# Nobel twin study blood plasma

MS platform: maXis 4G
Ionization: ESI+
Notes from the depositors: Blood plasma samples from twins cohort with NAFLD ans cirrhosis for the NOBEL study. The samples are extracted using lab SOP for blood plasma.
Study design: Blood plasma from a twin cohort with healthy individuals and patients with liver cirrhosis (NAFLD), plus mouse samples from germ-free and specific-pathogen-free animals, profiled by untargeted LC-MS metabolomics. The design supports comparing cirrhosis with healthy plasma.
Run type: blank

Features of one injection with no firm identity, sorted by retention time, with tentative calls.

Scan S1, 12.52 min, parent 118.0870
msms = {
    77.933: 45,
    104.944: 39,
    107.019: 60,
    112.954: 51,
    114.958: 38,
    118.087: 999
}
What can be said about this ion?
Best ion formula, uncertain: C5H12NO2+. This scan alone may not settle the call.

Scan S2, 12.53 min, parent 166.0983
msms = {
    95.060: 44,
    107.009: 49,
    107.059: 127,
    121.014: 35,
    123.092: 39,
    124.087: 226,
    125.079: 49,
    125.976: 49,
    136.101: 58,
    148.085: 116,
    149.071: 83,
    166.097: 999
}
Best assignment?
Best ion formula, uncertain: C8H12N3O+. This scan alone may not settle the call.

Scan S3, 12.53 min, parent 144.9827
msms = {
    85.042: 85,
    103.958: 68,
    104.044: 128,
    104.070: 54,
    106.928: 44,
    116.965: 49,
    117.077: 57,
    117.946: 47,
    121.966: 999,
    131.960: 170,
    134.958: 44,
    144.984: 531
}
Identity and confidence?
Likely inorganic or metal-containing ion. Confidence 0.80.

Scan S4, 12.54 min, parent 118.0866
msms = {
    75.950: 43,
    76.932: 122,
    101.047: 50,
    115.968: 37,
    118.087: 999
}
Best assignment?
Best ion formula, uncertain: C5H12NO2+.

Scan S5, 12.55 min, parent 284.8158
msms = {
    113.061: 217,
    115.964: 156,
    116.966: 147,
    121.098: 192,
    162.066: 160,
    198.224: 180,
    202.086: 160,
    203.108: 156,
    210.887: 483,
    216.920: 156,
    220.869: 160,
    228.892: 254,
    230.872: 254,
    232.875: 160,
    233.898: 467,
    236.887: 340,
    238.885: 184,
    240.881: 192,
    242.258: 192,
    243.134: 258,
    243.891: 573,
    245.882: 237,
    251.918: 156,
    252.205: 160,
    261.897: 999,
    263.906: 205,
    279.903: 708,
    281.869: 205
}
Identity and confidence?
Likely inorganic or metal-containing ion. Confidence 0.65.

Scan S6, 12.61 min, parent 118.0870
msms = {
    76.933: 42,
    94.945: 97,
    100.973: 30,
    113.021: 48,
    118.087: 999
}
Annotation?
Best ion formula, uncertain: C5H12NO2+. This scan alone may not settle the call.

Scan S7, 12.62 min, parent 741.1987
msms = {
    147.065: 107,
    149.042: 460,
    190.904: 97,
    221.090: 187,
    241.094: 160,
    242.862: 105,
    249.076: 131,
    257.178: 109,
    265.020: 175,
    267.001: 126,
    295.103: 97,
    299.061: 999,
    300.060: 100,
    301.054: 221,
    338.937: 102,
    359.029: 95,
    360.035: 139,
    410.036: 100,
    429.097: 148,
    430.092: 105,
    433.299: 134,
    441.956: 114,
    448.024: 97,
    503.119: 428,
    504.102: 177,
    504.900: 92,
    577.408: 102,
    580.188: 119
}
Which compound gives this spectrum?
Likely siloxane background ion. This scan alone may not settle the call. Confidence 0.88.

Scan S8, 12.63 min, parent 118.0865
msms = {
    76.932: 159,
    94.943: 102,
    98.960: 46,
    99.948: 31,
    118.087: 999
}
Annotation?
The ion is C5H12NO2+.
